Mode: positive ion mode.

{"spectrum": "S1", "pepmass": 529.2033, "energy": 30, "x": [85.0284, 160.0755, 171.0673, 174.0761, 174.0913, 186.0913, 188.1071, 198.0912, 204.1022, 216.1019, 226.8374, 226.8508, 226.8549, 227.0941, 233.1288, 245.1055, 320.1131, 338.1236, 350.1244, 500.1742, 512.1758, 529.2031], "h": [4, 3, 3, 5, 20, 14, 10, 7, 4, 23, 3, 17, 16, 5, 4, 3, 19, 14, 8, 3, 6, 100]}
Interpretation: Precursor loses NH3 to 512.1758. By mass alone: 174.0761 C7H12NO4+, 85.0284 C4H5O2+. Formula candidates: C23H33N2O12+ (72% of fragment height). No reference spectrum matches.

{"spectrum": "S2", "pepmass": 311.1853, "energy": 30, "x": [57.0700, 111.0441, 135.0441, 153.0548, 161.0964, 209.1172, 226.8457, 237.1121, 255.1227, 293.1749, 311.1855], "h": [13, 12, 13, 14, 12, 100, 19, 68, 25, 18, 52], "annotation": ["C4H9+", "C6H7O2+", "C8H7O2+ loss of C9H20O3", "C8H9O3+ loss of C9H18O2", "C11H13O+ loss of C6H14O4", "C12H17O3+ loss of C5H10O2", "", "C13H17O4+ loss of C4H10O", "C13H19O5+ loss of C4H8", "C17H25O4+ loss of H2O", "C17H27O5+ (precursor)"]}
Interpretation: Ion C17H27O5+, likely [M+H]+ of C17H26O5; structure open. Confidence 0.81.

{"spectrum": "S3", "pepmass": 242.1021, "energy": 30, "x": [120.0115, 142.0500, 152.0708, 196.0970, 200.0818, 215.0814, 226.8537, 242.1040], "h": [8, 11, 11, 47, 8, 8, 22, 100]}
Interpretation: Precursor loses CH2O2 to 196.0970. By mass alone: 152.0708 C8H10NO2+, 142.0500 C6H8NO3+. No formula scored well. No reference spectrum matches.

{"spectrum": "S4", "pepmass": 233.1131, "energy": 30, "x": [58.0652, 60.0557, 70.0652, 84.0809, 112.0757, 114.0550, 128.0706, 130.0976, 162.0550, 174.0763, 187.1077, 190.0862, 216.1001, 226.8507, 226.8553, 233.1133], "h": [8, 4, 97, 6, 100, 3, 22, 3, 10, 4, 15, 12, 2, 6, 4, 57], "annotation": ["C3H8N+ loss of C6H9NO5", "", "C4H8N+ loss of C5H9NO5", "C5H10N+ loss of C4H7NO5", "C6H10NO+ loss of C3H7NO4", "", "C6H10NO2+ loss of C3H7NO3", "", "C9H8NO2+ loss of H9NO3", "C7H12NO4+ loss of C2H5NO", "C8H15N2O3+ loss of CH2O2", "", "", "", "", "C9H17N2O5+ (precursor)"]}
Interpretation: Ion C9H17N2O5+, likely [M+H]+ of C9H16N2O5; structure open. Likely class: Carboxylic acids and derivatives. Confidence 0.87.

{"spectrum": "S5", "pepmass": 130.1225, "energy": 30, "x": [57.0699, 60.0808, 70.0652, 71.0492, 74.0965, 84.0445, 84.0809, 85.0648, 112.0757, 130.1226], "h": [23, 2, 5, 9, 24, 42, 100, 4, 2, 18], "annotation": ["C4H9+ loss of C3H7NO", "", "C4H8N+ loss of C3H8O", "C4H7O+ loss of C3H9N", "C4H12N+ loss of C3H4O", "", "C5H10N+ loss of C2H6O", "", "", "C7H16NO+ (precursor)"]}
Interpretation: Ion C7H16NO+, likely [M+H]+ of C7H15NO; structure open. Confidence 0.88.

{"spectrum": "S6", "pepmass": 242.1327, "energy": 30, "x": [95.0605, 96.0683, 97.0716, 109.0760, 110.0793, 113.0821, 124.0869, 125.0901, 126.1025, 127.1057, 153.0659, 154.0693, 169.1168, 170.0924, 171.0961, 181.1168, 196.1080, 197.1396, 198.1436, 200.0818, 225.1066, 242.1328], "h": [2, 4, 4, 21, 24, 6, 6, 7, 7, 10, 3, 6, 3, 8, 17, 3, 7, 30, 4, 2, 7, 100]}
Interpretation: Ion C10H17N4O3+, likely [M+H]+ of C10H16N4O3; structure open. Likely class: Peptidomimetics. The selected precursor is its M+1 isotope peak. Confidence 0.93.

{"spectrum": "S7", "pepmass": 436.2394, "energy": 30, "x": [60.0556, 70.0652, 72.0809, 84.0808, 112.0867, 113.0596, 114.0915, 116.0705, 150.0914, 158.0924, 175.1190, 180.1020, 198.1120, 201.0978, 216.1229, 274.1873, 316.1983, 352.1981, 382.2080, 400.2189, 418.2291, 436.2400], "h": [2, 6, 7, 3, 2, 16, 3, 3, 3, 5, 21, 3, 2, 2, 8, 11, 7, 2, 3, 14, 5, 100], "annotation": ["", "C4H8N+", "C4H10N+", "C5H10N+", "C5H10N3+", "C6H9O2+", "C6H12NO+", "C5H10NO2+", "C9H12NO+", "C6H12N3O2+", "C6H15N4O2+", "C10H14NO2+", "C10H16NO3+", "C7H13N4O3+", "C10H18NO4+", "C11H24N5O3+ loss of C6H10O5", "C13H26N5O4+ loss of C4H8O4", "C16H26N5O4+ loss of CH8O4", "C17H28N5O5+ loss of 3 H2O", "C17H30N5O6+ loss of 2 H2O", "C17H32N5O7+ loss of H2O", "C17H34N5O8+ (precursor)"]}
Interpretation: Ion C17H34N5O8+, likely [M+H]+ of C17H33N5O8; structure open. Likely class: Carboxylic acids and derivatives. Confidence 0.89.

{"spectrum": "S8", "pepmass": 387.1988, "energy": 30, "x": [70.0651, 112.0867, 116.0704, 175.1187, 226.8538, 272.1351, 272.1712, 290.1453, 370.1730, 387.1984], "h": [19, 7, 15, 7, 18, 6, 13, 6, 5, 100], "annotation": ["C4H8N+", "C5H10N3+", "C5H10NO2+", "C6H15N4O2+", "", "C10H18N5O4+ loss of C5H9NO2", "C11H22N5O3+ loss of C4H5NO3", "C10H20N5O5+ loss of C5H7NO", "C15H24N5O6+ loss of NH3", "C15H27N6O6+ (precursor)"]}
Interpretation: Best ion formula, uncertain: C15H27N6O6+. Confidence 0.68.
Chance of each structure for C15H26N6O6 [M+H]+: aspartylprolylarginine, NC(N)=NCCCC(NC(=O)C1CCCN1C(=O)C(N)CC(=O)O)C(=O)O 0.42 | Asp-Arg-Pro, NC(N)=NCCCC(NC(=O)C(N)CC(=O)O)C(=O)N1CCCC1C(=O)O 0.08 | Arg-Asp-Pro, NC(N)=NCCCC(N)C(=O)NC(CC(=O)O)C(=O)N1CCCC1C(=O)O 0.03 | not listed 0.47

{"spectrum": "S9", "pepmass": 263.1112, "energy": 30, "x": [84.0443, 84.0809, 130.0498, 178.0584, 192.0741, 226.8487, 246.0848, 263.1113], "h": [1, 1, 1, 1, 1, 3, 1, 100], "annotation": ["C4H6NO+ loss of C6H10N3NaO2", "C5H10N+ loss of C5H6N3NaO3", "C5H8NO3+ loss of C5H8N3Na", "C6H9N3NaO2+ loss of C4H7NO", "C7H11N3NaO2+ loss of C3H5NO", "", "C10H13N3NaO3+ loss of NH3", "C10H16N4NaO3+ (precursor)"]}
Interpretation: Best ion formula, uncertain: C10H16N4NaO3+. Confidence 0.66.
Chance of each structure for C10H16N4O3 [M+Na]+: Homocarnosine, NCCCC(=O)NC(Cc1cnc[nH]1)C(=O)O 0.18 | not listed 0.82

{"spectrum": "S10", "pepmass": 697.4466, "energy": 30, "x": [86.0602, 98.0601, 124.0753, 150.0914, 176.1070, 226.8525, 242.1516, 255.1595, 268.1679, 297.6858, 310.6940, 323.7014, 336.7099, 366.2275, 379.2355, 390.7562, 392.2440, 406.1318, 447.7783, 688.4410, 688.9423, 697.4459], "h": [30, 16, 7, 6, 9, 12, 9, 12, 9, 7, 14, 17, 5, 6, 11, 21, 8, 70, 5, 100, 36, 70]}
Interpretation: By mass alone: 150.0914 C9H12NO+, 124.0753 C7H10NO+, 98.0601 C5H8NO+, 86.0602 C4H8NO+. No formula scored well. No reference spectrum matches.

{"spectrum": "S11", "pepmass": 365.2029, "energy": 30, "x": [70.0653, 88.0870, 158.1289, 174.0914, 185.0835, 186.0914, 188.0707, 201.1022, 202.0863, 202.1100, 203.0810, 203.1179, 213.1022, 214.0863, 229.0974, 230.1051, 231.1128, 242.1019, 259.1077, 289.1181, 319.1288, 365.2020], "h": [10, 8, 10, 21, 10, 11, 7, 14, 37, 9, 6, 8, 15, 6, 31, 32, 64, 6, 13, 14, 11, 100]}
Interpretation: By mass alone: 158.1289 C7H16N3O+, 88.0870 C3H10N3+, 70.0653 C4H8N+. Commonly read as 70.0653 (proline immonium), though other structures fit. Formula candidates: C14H29N4O7+ (71% of fragment height). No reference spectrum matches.

{"spectrum": "S12", "pepmass": 551.1507, "energy": 30, "x": [199.0865, 375.1187, 533.1401, 551.1504], "h": [100, 5, 4, 66], "annotation": ["C12H11N2O+", "C18H19N2O7+ loss of C6H8O6", "", "C24H27N2O13+ (precursor)"]}
Interpretation: Ion C24H27N2O13+, likely [M+H]+ of C24H26N2O13; structure open. Confidence 0.76.

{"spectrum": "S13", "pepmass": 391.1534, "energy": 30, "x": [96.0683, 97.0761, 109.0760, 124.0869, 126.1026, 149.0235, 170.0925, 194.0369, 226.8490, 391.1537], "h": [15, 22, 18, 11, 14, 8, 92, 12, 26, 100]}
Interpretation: By mass alone: 170.0925 C7H12N3O2+, 126.1026 C6H12N3+, 124.0869 C6H10N3+, 109.0760 C6H9N2+, 97.0761 C5H9N2+. No formula scored well. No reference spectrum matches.

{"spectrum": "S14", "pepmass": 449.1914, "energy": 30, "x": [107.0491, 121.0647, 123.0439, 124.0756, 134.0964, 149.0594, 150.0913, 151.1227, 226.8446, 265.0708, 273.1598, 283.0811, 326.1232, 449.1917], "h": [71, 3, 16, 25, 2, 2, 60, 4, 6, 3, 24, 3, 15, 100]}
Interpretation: Precursor loses C6H8O6 to 273.1598. Formula candidates: C22H29N2O8+ (95% of fragment height). If right, neutral C22H28N2O8, [M+H]+. If C22H29N2O8+: main product ions: 326.1232 C15H20NO7+, 283.0811 C13H15O7+, 273.1598 C16H21N2O2+, 151.1227 C9H15N2+, 150.0913 C9H12NO+, 124.0756 C7H10NO+, 123.0439 C7H7O2+, 107.0491 C7H7O+. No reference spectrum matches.

{"spectrum": "S15", "pepmass": 601.2080, "energy": 30, "x": [84.0444, 126.0547, 138.0547, 144.0654, 186.0759, 204.0863, 226.8489, 380.1179, 398.1291], "h": [25, 65, 44, 35, 25, 100, 31, 15, 20], "annotation": ["C4H6NO+", "C6H8NO2+", "C7H8NO2+", "C6H10NO3+", "C8H12NO4+", "C8H14NO5+", "", "C14H22NO11+", "C14H24NO12+"]}
Interpretation: Tentatively beta-GlcpNAc-(1->4)-GlcpA-(1->3)-GlcpNAc, CC(=O)NC1C(OC2C(C(=O)O)OC(OC3C(O)C(CO)OC(O)C3NC(C)=O)C(O)C2O)OC(CO)C(O)C1O or a related isomer (C22H36N2O17, [M+H]+). Likely class: Organooxygen compounds. Confidence 0.52.

{"spectrum": "S16", "pepmass": 457.1683, "energy": 30, "x": [58.0652, 126.0245, 127.0324, 143.0273, 192.0589, 218.0615, 226.8426, 226.8490, 251.0420, 267.0367, 295.0319, 310.1154, 326.1101, 354.1049, 398.0945, 457.1685], "h": [15, 6, 31, 10, 9, 6, 8, 31, 26, 13, 8, 52, 28, 8, 10, 100], "annotation": ["C3H8N+", "", "", "", "", "C3H12N3O8+", "", "", "", "", "C10H12KN2O6+ loss of C7H18N2O2", "C12H21KN3O4+ loss of C5H9NO4", "C14H18N2O7+•", "", "", "C17H30KN4O8+ (precursor)"]}
Interpretation: Best ion formula, uncertain: C17H30KN4O8+. Another ion of the same compound would help confirm this. Confidence 0.59.

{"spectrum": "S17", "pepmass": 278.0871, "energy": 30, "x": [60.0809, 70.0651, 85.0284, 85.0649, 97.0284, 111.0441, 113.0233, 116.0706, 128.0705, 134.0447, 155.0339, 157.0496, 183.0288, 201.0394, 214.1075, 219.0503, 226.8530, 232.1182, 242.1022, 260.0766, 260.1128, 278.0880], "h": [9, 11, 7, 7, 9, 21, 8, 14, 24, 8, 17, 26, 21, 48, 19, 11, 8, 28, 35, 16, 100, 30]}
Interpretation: Precursor loses H2O to 260.0766. By mass alone: 157.0496 C7H9O4+, 155.0339 C7H7O4+, 128.0705 C6H10NO2+, 116.0706 C5H10NO2+, 113.0233 C5H5O3+, 111.0441 C6H7O2+, 97.0284 C5H5O2+, 85.0649 C5H9O+, 85.0284 C4H5O2+, 70.0651 C4H8N+, 60.0809 C3H10N+. No formula scored well. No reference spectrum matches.

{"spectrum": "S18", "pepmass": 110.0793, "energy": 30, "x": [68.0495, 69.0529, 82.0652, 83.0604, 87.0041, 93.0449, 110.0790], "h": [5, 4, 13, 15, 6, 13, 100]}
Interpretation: Ion C6H9N2+, likely [M+H]+ of C6H8N2; structure open. The selected precursor is its M+1 isotope peak. Confidence 0.89.

{"spectrum": "S19", "pepmass": 257.1130, "energy": 30, "x": [73.0285, 82.0652, 93.0116, 96.0443, 97.0283, 98.0599, 108.0443, 111.0443, 123.0441, 125.0709, 147.0439, 149.0233, 167.0814, 211.0743, 211.0866, 212.2010, 226.8460, 226.8548, 239.0699, 239.1033, 240.0865, 257.1130], "h": [1, 6, 1, 2, 2, 1, 23, 2, 2, 43, 7, 2, 2, 1, 1, 1, 2, 2, 2, 1, 16, 100], "annotation": ["", "C5H8N+ loss of C6H9NO5", "", "", "C5H5O2+ loss of C6H12N2O3", "", "C6H6NO+ loss of C5H11NO4", "C6H7O2+ loss of C5H10N2O3", "C7H7O2+ loss of C4H10N2O3", "C6H9N2O+ loss of C5H8O4", "C9H7O2+ loss of C2H10N2O3", "C8H5O3+ loss of C3H12N2O2", "", "", "", "", "", "", "", "", "C11H14NO5+ loss of NH3", "C11H17N2O5+ (precursor)"]}
Interpretation: [M+H]+ of C11H16N2O5; best candidate, uncertain: 1-(beta-Ribofuranosyl)-1,4-dihydronicotinamide, NC(=O)C1=CN(C2OC(CO)C(O)C2O)C=CC1. Confidence 0.55.
Chance of each structure for C11H16N2O5 [M+H]+: 1-(beta-Ribofuranosyl)-1,4-dihydronicotinamide, NC(=O)C1=CN(C2OC(CO)C(O)C2O)C=CC1 0.55 | NC(=O)C1=CN(C2(O)COC(CO)C2O)C=CC1 0.03 | not listed 0.42

{"spectrum": "S20", "pepmass": 241.0487, "energy": 30, "x": [70.0288, 74.0237, 86.0601, 88.0393, 95.0604, 108.0113, 109.0761, 110.0712, 124.0869, 126.0219, 126.1025, 156.0768, 170.0923, 193.0319, 195.0433, 196.0966, 211.0423, 223.0385, 224.1031, 226.0655, 226.8491, 241.0488], "h": [63, 20, 2, 3, 3, 9, 7, 25, 8, 84, 3, 31, 5, 3, 65, 3, 3, 4, 4, 13, 8, 100], "annotation": ["C3H4NO+ loss of C3H9NO5S", "C2H4NO2+ loss of C4H9NO4S", "", "", "C5H7N2+ loss of CH6O6S", "C2H6NO2S+ loss of C4H7NO4", "C6H9N2+ loss of H4O6S", "", "", "C2H8NO3S+ loss of C4H5NO3", "", "", "", "", "C5H11N2O4S+ loss of CH2O2", "", "", "C6H11N2O5S+ loss of H2O", "", "", "", "C6H13N2O6S+ (precursor)"]}
Interpretation: [M+H]+ of C6H12N2O6S; best candidate, uncertain: 2-amino-4-oxo-4-(2-sulfoethylamino)butanoic acid, NC(CC(=O)NCCS(=O)(=O)O)C(=O)O. Likely class: Carboxylic acids and derivatives. Confidence 0.67.
Chance of each structure for C6H12N2O6S [M+H]+: 2-amino-4-oxo-4-(2-sulfoethylamino)butanoic acid, NC(CC(=O)NCCS(=O)(=O)O)C(=O)O 0.67 | 3-amino-4-oxo-4-(2-sulfoethylamino)butanoic acid, NC(CC(=O)O)C(=O)NCCS(=O)(=O)O 0.05 | not listed 0.28

{"spectrum": "S21", "pepmass": 383.1449, "energy": 30, "x": [74.0601, 81.0336, 97.0522, 141.0183, 154.0500, 160.0757, 162.0550, 172.0605, 176.0706, 190.0863, 207.1129, 217.0972, 219.1129, 226.8414, 226.8467, 226.8535, 226.8593, 249.1234, 285.1234, 347.1239, 365.1341, 383.1450], "h": [4, 2, 3, 2, 5, 2, 19, 16, 3, 30, 15, 2, 2, 2, 3, 4, 3, 8, 4, 5, 4, 100], "annotation": ["C3H8NO+", "C5H5O+", "", "C6H5O4+", "C7H8NO3+", "C10H10NO+", "C9H8NO2+", "C7H10NO4+", "C10H10NO2+", "C11H12NO2+ loss of C6H11NO6", "C11H15N2O2+ loss of C6H8O6", "C12H13N2O2+ loss of C5H10O6", "C12H15N2O2+ loss of C5H8O6", "", "", "", "", "C13H17N2O3+ loss of C4H6O5", "C16H17N2O3+ loss of CH6O5", "C17H19N2O6+ loss of 2 H2O", "C17H21N2O7+ loss of H2O", "C17H23N2O8+ (precursor)"]}
Interpretation: Best ion formula, uncertain: C17H23N2O8+. Confidence 0.82.

{"spectrum": "S22", "pepmass": 177.1234, "energy": 30, "x": [56.0495, 59.0729, 60.0557, 60.0808, 70.0652, 71.0492, 71.0684, 72.0445, 72.0525, 74.0237, 80.0495, 84.0808, 90.0550, 98.0601, 100.0393, 102.0914, 118.0499, 130.0971, 131.0942, 131.1006, 149.0234, 177.1231], "h": [3, 1, 2, 25, 2, 2, 1, 5, 2, 3, 5, 1, 1, 3, 1, 31, 10, 1, 1, 4, 1, 100], "annotation": ["C3H6N+ loss of C4H11NO3", "", "", "C3H10N+ loss of C4H7NO3", "C4H8N+ loss of C3H9NO3", "C4H7O+ loss of C3H10N2O2", "", "C3H6NO+ loss of C4H11NO2", "", "C2H4NO2+ loss of C5H13NO", "C5H6N+ loss of C2H11NO3", "", "", "C5H8NO+ loss of C2H9NO2", "", "C5H12NO+ loss of C2H5NO2", "C4H8NO3+ loss of C3H9N", "", "", "", "", "C7H17N2O3+ (precursor)"]}
Interpretation: [M]+ of C7H17N2O3; best candidate, uncertain: C[N+](C)(C)CC(O)C(N)C(=O)O. Confidence 0.67.
Chance of each structure for C7H17N2O3 [M]+: C[N+](C)(C)CC(O)C(N)C(=O)O 0.67 | not listed 0.33
